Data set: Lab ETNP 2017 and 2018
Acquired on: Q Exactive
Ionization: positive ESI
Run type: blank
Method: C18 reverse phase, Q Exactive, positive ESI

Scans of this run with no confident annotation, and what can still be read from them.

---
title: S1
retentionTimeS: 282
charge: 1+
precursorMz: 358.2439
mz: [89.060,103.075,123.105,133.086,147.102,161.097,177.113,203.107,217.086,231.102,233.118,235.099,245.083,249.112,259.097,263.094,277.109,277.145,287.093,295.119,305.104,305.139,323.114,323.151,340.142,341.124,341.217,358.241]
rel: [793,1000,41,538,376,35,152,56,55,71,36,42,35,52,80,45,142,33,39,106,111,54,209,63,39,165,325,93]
label: ["C4H9O2+","C5H11O2+",null,"C6H13O3+","C7H15O3+",null,"C8H17O4+",null,null,null,null,null,null,null,null,null,null,null,null,null,null,null,null,null,null,null,"C15H33O8+ (NH3 lost)","precursor"]
Result: [M+NH4]+ of C15H32O8; a weak lead is COCCOCCOCCOCCOCCOCCOCCO or something close to it.
Ranked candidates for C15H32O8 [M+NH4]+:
  COCCOCCOCCOCCOCCOCCOCCO, p=0.40
  none of these, p=0.60

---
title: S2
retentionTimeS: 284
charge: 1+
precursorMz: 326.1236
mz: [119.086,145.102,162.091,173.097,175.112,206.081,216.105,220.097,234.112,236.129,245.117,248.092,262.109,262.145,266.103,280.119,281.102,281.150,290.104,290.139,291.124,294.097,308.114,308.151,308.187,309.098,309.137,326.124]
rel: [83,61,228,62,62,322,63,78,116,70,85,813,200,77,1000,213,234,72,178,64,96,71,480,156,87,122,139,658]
label: ["C9H11+","C11H13+","C10H12NO+","C12H13O+","C12H15O+","C11H12NO3+",null,"C12H14NO3+","C13H16NO3+ (C2H4O4 lost)","C13H18NO3+ (C2H2O4 lost)",null,"C13H14NO4+ (C2H6O3 lost)",null,null,"C13H16NO5+ (C2H4O2 lost)",null,"C14H17O6+ (CH3NO lost)",null,null,null,null,"C14H16NO6+ (CH4O lost)","C15H18NO6+ (H2O lost)",null,null,"C15H17O7+ (NH3 lost)",null,"precursor"]
Result: [M+H]+ of C15H19NO7; a weak lead is O=C(O)CCCC(NC(Cc1ccc(O)cc1)C(=O)O)C(=O)O or something close to it.
Ranked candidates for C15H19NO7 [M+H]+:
  O=C(O)CCCC(NC(Cc1ccc(O)cc1)C(=O)O)C(=O)O, p=0.28
  CC(=O)OC(C)C(NC(Cc1ccc(O)cc1)C(=O)O)C(=O)O, p=0.18
  none of these, p=0.54

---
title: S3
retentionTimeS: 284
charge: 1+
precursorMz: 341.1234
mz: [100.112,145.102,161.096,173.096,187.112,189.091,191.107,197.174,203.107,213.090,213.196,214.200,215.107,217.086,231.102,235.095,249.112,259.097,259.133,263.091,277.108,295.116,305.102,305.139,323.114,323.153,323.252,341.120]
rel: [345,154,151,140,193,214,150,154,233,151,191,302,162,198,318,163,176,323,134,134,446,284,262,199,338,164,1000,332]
label: [null,"C11H13+","C11H13O+","C12H13O+","C13H15O+","C12H13O2+","C12H15O2+",null,"C13H15O2+","C14H13O2+",null,null,"C14H15O2+","C13H13O3+","C14H15O3+",null,"C14H17O4+ (C2H4O4 lost)","C15H15O4+ (CH6O4 lost)",null,"C14H15O5+ (C2H6O3 lost)","C15H17O5+ (CH2O2 + H2O lost)",null,"C16H17O6+ (2 H2O lost)",null,"C16H19O7+ (H2O lost)",null,null,"precursor"]
Result: C16H21O8+; most likely C16H20O8 as [M+H]+. No structure assigned.

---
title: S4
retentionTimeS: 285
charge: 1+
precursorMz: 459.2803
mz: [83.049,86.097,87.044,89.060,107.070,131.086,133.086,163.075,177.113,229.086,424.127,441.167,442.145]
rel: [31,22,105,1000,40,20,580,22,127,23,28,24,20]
label: [null,null,"C4H7O2+","C4H9O2+ (piece *CCOCCO)",null,null,"C6H13O3+ (piece *CCOCCOCCO)",null,"C8H17O4+ (piece *CCOCCOCCOCCO)",null,null,null,null]
Result: [M+H]+ of C20H42O11, probably decaethylene glycol, OCCOCCOCCOCCOCCOCCOCCOCCOCCOCCO. Likely class: Organooxygen compounds.
Ranked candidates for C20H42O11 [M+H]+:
  decaethylene glycol, OCCOCCOCCOCCOCCOCCOCCOCCOCCOCCO, p=0.89
  none of these, p=0.11

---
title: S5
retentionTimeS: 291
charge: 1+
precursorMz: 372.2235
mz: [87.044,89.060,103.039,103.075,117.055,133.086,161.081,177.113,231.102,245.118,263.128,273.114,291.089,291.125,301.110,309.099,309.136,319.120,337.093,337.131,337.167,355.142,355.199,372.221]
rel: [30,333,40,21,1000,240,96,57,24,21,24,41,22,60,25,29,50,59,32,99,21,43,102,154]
label: [null,"C4H9O2+",null,null,"C5H9O3+","C6H13O3+","C7H13O4+","C8H17O4+",null,null,null,null,null,null,null,null,null,null,null,null,null,null,null,"precursor"]
Result: [M+NH4]+ of C15H30O9; a weak lead is COC(=O)COCCOCCOCCOCCOCCOCCO or something close to it.
Ranked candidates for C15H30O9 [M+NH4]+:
  COC(=O)COCCOCCOCCOCCOCCOCCO, p=0.17
  O=C(O)CCOCCOCCOCCOCCOCCOCCO, p=0.04
  none of these, p=0.79

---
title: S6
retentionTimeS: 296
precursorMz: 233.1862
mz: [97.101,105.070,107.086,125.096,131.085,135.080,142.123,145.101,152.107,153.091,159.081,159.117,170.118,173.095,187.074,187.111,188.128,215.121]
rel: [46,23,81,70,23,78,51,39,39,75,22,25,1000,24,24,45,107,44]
label: ["C7H13+",null,"C8H11+","C8H13O+",null,null,"C8H16NO+ (C3H9NO2 lost)",null,null,null,null,null,"C9H16NO2+ (C2H9NO lost)",null,null,null,"C9H18NO3+ (C2H7N lost)",null]
Result: C11H25N2O3+; most likely C11H21NO3 as [M+NH4]+. No structure assigned.
Ranked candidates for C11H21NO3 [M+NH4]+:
  ethyl 9-amino-9-oxononanoate, CCOC(=O)CCCCCCCC(N)=O, p=0.11
  none of these, p=0.89

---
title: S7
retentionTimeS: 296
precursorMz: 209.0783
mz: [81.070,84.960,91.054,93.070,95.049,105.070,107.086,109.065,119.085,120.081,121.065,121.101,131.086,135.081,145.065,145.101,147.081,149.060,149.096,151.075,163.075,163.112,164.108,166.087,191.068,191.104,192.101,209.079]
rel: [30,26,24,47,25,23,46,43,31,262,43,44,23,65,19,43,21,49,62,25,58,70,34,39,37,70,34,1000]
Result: Losses from the precursor: H2O to 191.068. Low-mass fragments fit 109.065 C7H9O+, 107.086 C8H11+, 95.049 C6H7O+, 93.070 C7H9+, 81.070 C6H9+. Formula: undetermined. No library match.

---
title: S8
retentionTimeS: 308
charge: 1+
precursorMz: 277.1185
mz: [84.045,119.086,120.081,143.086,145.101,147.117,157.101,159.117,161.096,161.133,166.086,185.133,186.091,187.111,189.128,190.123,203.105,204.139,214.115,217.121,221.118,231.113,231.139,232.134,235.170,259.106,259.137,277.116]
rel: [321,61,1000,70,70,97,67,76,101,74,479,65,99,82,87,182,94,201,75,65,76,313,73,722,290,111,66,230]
label: ["C4H6NO+","C9H11+","C8H10N+","C11H11+","C11H13+","C11H15+","C12H13+","C12H15+","C11H13O+","C12H17+","C9H12NO2+",null,"C12H12NO+ (C2H5NO3 lost)","C13H15O+ (CH2N2O3 lost)","C13H17O+ (CN2O3 lost)","C12H16NO+ (C2HNO3 lost)",null,null,null,null,"C13H17O3+ (CN2O lost)","C13H15N2O2+ (CH2O2 lost)",null,null,null,null,null,"precursor"]
Result: C14H17N2O4+; most likely C14H16N2O4 as [M+H]+. No structure assigned.

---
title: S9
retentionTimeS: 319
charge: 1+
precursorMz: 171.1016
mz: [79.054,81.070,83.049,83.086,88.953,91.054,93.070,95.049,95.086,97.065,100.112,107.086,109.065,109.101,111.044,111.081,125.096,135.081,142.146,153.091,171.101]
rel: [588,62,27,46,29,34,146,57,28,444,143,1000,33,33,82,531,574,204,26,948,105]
label: ["C6H7+ (C3H8O3 lost)","C6H9+ (C3H6O3 lost)",null,"C6H11+ (C3H4O3 lost)",null,null,"C7H9+ (C2H6O3 lost)","C6H7O+ (C3H8O2 lost)",null,"C6H9O+ (C3H6O2 lost)",null,"C8H11+ (CH2O2 + H2O lost)",null,null,"C6H7O2+ (C3H8O lost)","C7H11O+ (C2H4O2 lost)","C8H13O+ (CH2O2 lost)","C9H11O+ (2 H2O lost)",null,"C9H13O2+ (H2O lost)","precursor"]
Result: C9H15O3+; most likely C9H14O3 as [M+H]+. No structure assigned.

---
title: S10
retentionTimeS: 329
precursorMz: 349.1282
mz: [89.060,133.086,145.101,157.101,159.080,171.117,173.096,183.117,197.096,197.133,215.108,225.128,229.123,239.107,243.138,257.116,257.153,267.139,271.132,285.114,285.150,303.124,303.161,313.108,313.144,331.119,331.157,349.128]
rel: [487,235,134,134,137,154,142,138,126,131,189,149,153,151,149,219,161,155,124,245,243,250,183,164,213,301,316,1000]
label: ["C4H9O2+","C6H13O3+","C11H13+","C12H13+","C11H11O+","C13H15+","C12H13O+","C14H15+","C14H13O+","C15H17+","C14H15O2+","C16H17O+","C15H17O2+","C16H15O2+","C16H19O2+",null,null,null,"C17H19O3+ (CH2O4 lost)",null,null,null,null,"C18H17O5+ (2 H2O lost)",null,"C18H19O6+ (H2O lost)",null,"precursor"]
Result: C18H21O7+; most likely C18H20O7 as [M+H]+. No structure assigned.

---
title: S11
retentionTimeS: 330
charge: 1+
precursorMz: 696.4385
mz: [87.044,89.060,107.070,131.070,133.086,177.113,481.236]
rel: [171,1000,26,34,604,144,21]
label: ["C4H7O2+","C4H9O2+ (piece *CCOCCO)",null,null,"C6H13O3+ (piece *CCOCCOCCO)","C8H17O4+ (piece *CCOCCOCCOCCO)",null]
Result: [M+NH4]+ of C30H62O16, probably HO-PEG15-OH, OCCOCCOCCOCCOCCOCCOCCOCCOCCOCCOCCOCCOCCOCCOCCO. Likely class: Organooxygen compounds.
Ranked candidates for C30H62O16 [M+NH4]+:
  HO-PEG15-OH, OCCOCCOCCOCCOCCOCCOCCOCCOCCOCCOCCOCCOCCOCCOCCO, p=0.89
  none of these, p=0.11

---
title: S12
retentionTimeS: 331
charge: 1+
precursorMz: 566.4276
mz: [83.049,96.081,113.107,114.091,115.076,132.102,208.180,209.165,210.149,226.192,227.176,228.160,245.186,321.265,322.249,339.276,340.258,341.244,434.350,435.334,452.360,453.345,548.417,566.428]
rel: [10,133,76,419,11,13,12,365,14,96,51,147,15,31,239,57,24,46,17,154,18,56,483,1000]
label: [null,"C6H10N+","C6H13N2+","C6H12NO+",null,null,null,"C12H21N2O+",null,"C12H24N3O+","C12H23N2O2+","C12H22NO3+",null,"C18H33N4O+","C18H32N3O2+","C18H35N4O2+",null,"C18H33N2O4+",null,"C24H43N4O3+",null,"C24H45N4O4+","C30H54N5O4+ (H2O lost)","precursor"]
Result: Tentatively O=C1CCCCCNC(=O)CCCCCNC(=O)CCCCCNC(=O)CCCCCNC(=O)CCCCCN1 (C30H55N5O5, [M+H]+).
Ranked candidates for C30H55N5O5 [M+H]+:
  O=C1CCCCCNC(=O)CCCCCNC(=O)CCCCCNC(=O)CCCCCNC(=O)CCCCCN1, p=0.58
  none of these, p=0.42

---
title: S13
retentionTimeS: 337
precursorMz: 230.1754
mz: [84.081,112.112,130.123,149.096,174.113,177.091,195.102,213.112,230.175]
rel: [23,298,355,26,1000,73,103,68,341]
label: [null,"C7H14N+","C7H16NO+ (piece *N1CCCCC1CCO)",null,"C8H16NO3+ (piece *OC(=O)N1CCCCC1CCO)",null,null,null,"precursor"]
Result: [M+H]+ of C12H23NO3, probably Icaridin, CCC(C)OC(=O)N1CCCCC1CCO. Likely class: Piperidines.
Ranked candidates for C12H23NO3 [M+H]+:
  Icaridin, CCC(C)OC(=O)N1CCCCC1CCO, p=0.81
  none of these, p=0.19

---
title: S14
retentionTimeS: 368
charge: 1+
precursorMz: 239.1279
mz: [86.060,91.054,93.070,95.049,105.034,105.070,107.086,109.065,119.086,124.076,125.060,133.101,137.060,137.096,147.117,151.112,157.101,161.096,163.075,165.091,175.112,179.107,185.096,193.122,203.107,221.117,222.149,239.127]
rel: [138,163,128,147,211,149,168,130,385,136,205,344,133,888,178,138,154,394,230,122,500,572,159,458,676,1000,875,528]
label: [null,"C7H7+","C7H9+","C6H7O+","C7H5O+","C8H9+","C8H11+","C7H9O+","C9H11+",null,"C7H9O2+","C10H13+","C8H9O2+","C9H13O+","C11H15+ (C2H4O4 lost)","C10H15O+ (C3H4O3 lost)","C12H13+ (CH6O4 lost)","C11H13O+ (C2H6O3 lost)","C10H11O2+ (C3H8O2 lost)","C10H13O2+ (C3H6O2 lost)","C12H15O+ (CH2O2 + H2O lost)","C11H15O2+ (C2H4O2 lost)","C13H13O+ (3 H2O lost)","C12H17O2+ (CH2O2 lost)","C13H15O2+ (2 H2O lost)","C13H17O3+ (H2O lost)",null,"precursor"]
Result: C13H19O4+; most likely C13H18O4 as [M+H]+. No structure assigned.
Ranked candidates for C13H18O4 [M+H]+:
  CC12CCC(=O)C(CCC(=O)O)C1CCC2=O, p=0.19
  none of these, p=0.81

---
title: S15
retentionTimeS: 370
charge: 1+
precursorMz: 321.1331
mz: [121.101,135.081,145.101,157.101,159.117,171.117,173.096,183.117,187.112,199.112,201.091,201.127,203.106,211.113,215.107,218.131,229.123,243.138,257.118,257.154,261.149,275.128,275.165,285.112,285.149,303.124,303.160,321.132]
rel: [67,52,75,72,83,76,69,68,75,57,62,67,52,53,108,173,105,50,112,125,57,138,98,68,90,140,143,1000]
label: ["C9H13+","C9H11O+","C11H13+","C12H13+","C12H15+","C13H15+","C12H13O+","C14H15+","C13H15O+","C14H15O+","C13H13O2+","C14H17O+","C13H15O2+","C15H15O+","C14H15O2+","C14H18O2+•","C15H17O2+ (C2H4O4 lost)","C16H19O2+ (CH2O4 lost)","C16H17O3+ (CH2O2 + H2O lost)",null,null,"C16H19O4+ (CH2O2 lost)",null,"C17H17O4+ (2 H2O lost)",null,"C17H19O5+ (H2O lost)",null,"precursor"]
Result: C17H21O6+; most likely C17H20O6 as [M+H]+. No structure assigned.

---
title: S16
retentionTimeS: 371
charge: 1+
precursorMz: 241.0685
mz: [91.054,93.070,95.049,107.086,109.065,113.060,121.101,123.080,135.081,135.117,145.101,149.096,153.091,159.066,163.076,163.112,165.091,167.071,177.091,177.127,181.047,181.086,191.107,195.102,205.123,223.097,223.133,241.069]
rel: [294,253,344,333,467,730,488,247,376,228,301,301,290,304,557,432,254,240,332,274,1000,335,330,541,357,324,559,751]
label: ["C7H7+","C7H9+","C6H7O+",null,"C7H9O+","C6H9O2+",null,"C8H11O+",null,null,null,null,null,"C7H11O4+ (C2H3NaO2 lost)",null,null,null,"C9H11O3+ (H3NaO3 lost)",null,null,"C7H10NaO4+ (C2H4O2 lost)",null,null,null,null,null,null,"precursor"]
Result: [M+Na]+ of C9H14O6; a weak lead is triacetin, CC(=O)OCC(COC(C)=O)OC(C)=O or something close to it.
Ranked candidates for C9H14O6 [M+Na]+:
  triacetin, CC(=O)OCC(COC(C)=O)OC(C)=O, p=0.16
  none of these, p=0.84

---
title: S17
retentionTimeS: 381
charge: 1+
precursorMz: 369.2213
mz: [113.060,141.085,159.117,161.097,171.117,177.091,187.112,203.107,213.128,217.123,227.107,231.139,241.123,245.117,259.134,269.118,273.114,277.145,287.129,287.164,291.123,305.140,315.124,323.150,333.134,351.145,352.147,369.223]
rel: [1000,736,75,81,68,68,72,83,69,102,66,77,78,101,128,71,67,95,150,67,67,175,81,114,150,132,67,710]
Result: Low-mass fragments fit 171.117 C13H15+, 159.117 C12H15+, 113.060 C6H9O2+. Formula: undetermined. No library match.

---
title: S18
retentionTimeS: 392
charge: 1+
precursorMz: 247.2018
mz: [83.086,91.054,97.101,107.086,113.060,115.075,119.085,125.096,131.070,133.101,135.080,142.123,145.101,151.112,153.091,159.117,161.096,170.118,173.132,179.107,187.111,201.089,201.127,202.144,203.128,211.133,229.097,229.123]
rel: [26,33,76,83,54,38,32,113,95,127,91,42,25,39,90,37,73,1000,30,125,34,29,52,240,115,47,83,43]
label: [null,null,"C7H13+","C8H11+","C6H9O2+",null,null,"C8H13O+","C6H11O3+","C10H13+","C9H11O+","C8H16NO+",null,null,null,null,null,"C9H16NO2+ (C3H11NO lost)",null,null,null,null,null,"C10H20NO3+ (C2H7N lost)",null,null,null,null]
Result: Best ion formula, uncertain: C12H27N2O3+.

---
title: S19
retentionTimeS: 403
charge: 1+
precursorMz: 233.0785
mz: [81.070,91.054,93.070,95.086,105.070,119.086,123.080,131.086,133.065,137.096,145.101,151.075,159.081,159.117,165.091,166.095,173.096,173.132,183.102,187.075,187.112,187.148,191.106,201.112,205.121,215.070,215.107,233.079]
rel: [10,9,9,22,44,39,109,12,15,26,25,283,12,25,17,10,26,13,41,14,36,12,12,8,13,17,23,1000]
label: [null,null,null,"C7H11+","C8H9+","C9H11+","C8H11O+","C10H11+","C9H9O+","C9H13O+ (C2HNaO3 lost)",null,"C9H11O2+ (C2H3NaO2 lost)","C11H11O+ (H3NaO3 lost)",null,"C10H13O2+ (CHNaO2 lost)",null,null,null,null,null,null,null,null,null,null,null,null,"precursor"]
Result: Best ion formula, uncertain: C11H14NaO4+.
